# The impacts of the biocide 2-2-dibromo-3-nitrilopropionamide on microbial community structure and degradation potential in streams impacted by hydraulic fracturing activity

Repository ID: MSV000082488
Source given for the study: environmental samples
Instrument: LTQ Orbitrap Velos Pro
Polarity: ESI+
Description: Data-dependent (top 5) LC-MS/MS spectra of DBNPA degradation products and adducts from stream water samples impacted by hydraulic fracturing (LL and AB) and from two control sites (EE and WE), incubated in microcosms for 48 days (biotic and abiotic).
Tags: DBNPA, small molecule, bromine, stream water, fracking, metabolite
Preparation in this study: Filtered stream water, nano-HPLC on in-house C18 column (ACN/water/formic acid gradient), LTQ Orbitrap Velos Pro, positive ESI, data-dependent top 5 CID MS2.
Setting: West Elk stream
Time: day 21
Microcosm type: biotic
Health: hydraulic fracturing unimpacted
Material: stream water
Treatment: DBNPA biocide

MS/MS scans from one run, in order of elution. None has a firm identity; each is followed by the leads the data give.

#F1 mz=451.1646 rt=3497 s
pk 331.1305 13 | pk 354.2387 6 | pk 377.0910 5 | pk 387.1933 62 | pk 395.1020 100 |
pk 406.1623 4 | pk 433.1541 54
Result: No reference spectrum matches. Formula: undetermined. Neutral losses: H2O to 433.1541, C4H8 to 395.1020.

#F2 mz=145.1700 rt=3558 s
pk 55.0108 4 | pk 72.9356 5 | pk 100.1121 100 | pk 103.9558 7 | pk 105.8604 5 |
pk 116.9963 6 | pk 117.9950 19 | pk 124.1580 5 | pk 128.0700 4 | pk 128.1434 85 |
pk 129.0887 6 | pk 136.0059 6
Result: Best ion formula, uncertain: C8H21N2+. This spectrum alone may not be enough to confirm it. Estimated probability 0.81.
Peak formulas, by exact mass: 100.1121: C6H14N+; 128.1434: C8H18N+

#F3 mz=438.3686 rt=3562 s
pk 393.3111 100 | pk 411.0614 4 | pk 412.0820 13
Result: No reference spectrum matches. Tentative formulas, best first: C25H48N3O3+ (score 0.12, explains 40%). Neutral losses: C2H7N to 393.3111.

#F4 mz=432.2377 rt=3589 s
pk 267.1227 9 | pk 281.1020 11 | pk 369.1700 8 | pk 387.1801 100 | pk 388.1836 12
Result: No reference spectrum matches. Tentative formulas, best first: C24H34NO6+ (score 0.52, explains 82%). Assuming C24H34NO6+: main product ions: 387.1801 C22H27O6+, 369.1700 C22H25O5+, 281.1020 C14H17O6+, 267.1227 C14H19O5+. Neutral losses: C2H7N to 387.1801.

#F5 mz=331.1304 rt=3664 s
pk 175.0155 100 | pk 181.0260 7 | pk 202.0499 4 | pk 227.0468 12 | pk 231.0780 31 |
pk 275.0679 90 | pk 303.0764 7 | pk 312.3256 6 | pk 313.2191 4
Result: Best ion formula, uncertain: C15H24O6P+. Estimated probability 0.50.
Peak formulas, by exact mass: 175.0155: C6H8O4P+; 181.0260: C5H10O5P+; 227.0468: C10H12O4P+; 231.0780: C10H16O4P+; 275.0679: C11H16O6P+
Possible structures for C15H23O6P [M+H]+ (probability): 0.15 CCCCOP(=O)(OCC1(CO)COC1)Oc1ccccc1 (in silico); 0.85 something else

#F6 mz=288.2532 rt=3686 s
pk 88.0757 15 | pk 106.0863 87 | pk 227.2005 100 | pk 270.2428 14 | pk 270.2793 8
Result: Likely Lauryl diethanolamide, CCCCCCCCCCCC(=O)N(CCO)CCO or a close isomer (C16H33NO3, [M+H]+). Estimated probability 0.85.
Peak formulas, by exact mass: 88.0757: C4H10NO+; 106.0863: C4H12NO2+; 227.2005: C14H27O2+; 270.2428: C16H32NO2+
Possible structures for C16H33NO3 [M+H]+ (probability): 0.85 Lauryl diethanolamide, CCCCCCCCCCCC(=O)N(CCO)CCO; 0.15 something else

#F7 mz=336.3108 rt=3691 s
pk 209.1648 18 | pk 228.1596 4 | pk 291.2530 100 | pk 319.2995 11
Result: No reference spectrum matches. Formula: undetermined. Neutral losses: C2H7N to 291.2530.

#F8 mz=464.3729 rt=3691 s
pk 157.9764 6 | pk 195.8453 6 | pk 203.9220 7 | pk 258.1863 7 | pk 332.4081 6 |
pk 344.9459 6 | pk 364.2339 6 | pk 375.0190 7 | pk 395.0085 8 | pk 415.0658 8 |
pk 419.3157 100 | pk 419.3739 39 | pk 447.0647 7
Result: Best ion formula, uncertain: C28H50NO4+. Estimated probability 0.71.
Peak formulas, by exact mass: 419.3157: C26H43O4+; 419.3739: C27H49NO2+•

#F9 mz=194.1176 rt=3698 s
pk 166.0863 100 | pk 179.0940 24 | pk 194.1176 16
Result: Likely formula C11H15NO2 ([M+H]+, ion C11H16NO2+). Estimated probability 0.90.
Peak formulas, by exact mass: 166.0863: C9H12NO2+; 179.0940: C10H13NO2+•; 194.1176: C11H16NO2+ (precursor)
Possible structures for C11H15NO2 [M+H]+ (probability): 0.16 Ethyl 4-(dimethylamino)benzoate, CCOC(=O)c1ccc(N(C)C)cc1; 0.84 something else

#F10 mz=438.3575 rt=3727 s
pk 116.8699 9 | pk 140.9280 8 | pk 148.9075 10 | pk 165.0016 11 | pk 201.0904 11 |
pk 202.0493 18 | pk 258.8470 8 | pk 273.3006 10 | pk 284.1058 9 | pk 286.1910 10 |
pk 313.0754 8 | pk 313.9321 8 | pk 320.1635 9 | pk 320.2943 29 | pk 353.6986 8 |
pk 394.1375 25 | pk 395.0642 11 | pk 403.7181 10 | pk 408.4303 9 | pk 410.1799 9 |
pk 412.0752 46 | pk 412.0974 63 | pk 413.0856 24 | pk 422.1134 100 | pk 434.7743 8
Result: Best ion formula, uncertain: C26H48NO4+. Much of the strong signal is not assigned to this ion.

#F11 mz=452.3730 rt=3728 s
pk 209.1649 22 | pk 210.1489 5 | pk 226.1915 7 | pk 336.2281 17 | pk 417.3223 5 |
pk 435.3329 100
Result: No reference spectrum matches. Tentative formulas, best first: C27H50NO4+ (score 0.63, explains 85%).

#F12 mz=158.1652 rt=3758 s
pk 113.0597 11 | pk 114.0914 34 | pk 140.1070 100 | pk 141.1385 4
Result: Best ion formula, uncertain: C8H20N3+. This ion alone may not settle the call. Much of the strong signal is not assigned to this ion.

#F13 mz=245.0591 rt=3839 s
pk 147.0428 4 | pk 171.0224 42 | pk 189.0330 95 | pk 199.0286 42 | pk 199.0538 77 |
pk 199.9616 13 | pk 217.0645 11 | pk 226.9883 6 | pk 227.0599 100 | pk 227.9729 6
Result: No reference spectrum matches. Formula: undetermined. Neutral losses: CO to 217.0645, CH2O2 to 199.0538.

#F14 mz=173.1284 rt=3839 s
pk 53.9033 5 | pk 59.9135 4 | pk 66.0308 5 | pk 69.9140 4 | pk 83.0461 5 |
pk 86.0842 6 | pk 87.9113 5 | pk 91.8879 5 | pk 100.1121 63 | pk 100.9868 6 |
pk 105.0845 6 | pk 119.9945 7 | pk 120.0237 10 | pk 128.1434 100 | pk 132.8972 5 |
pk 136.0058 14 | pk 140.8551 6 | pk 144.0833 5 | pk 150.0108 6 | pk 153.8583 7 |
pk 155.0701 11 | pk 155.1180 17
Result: Best ion formula, uncertain: C8H17N2O2+. This spectrum alone may not be enough to confirm it. Much of the strong signal is not assigned to this ion.

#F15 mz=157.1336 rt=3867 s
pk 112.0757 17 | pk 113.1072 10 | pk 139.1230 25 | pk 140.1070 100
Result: Likely formula C8H16N2O ([M+H]+, ion C8H17N2O+). Estimated probability 0.81.
Peak formulas, by exact mass: 112.0757: C6H10NO+; 113.1072: C6H13N2+; 139.1230: C8H15N2+; 140.1070: C8H14NO+
Possible structures for C8H16N2O [M+H]+ (probability): 0.05 1-(3-aminopropyl)piperidin-2-one, NCCCN1CCCCC1=O; 0.04 N-(3-aminopropyl)-2-methylbut-2-enamide, CC=C(C)C(=O)NCCCN; 0.03 N-(3-aminopropyl)cyclobutanecarboxamide, NCCCNC(=O)C1CCC1; 0.88 something else

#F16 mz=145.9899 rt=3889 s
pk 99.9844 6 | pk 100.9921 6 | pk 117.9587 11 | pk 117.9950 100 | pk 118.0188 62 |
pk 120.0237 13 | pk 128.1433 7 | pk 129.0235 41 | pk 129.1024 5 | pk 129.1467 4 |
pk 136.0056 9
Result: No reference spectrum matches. Formula: undetermined. Neutral losses: CO to 117.9950, C2H4 to 117.9587.
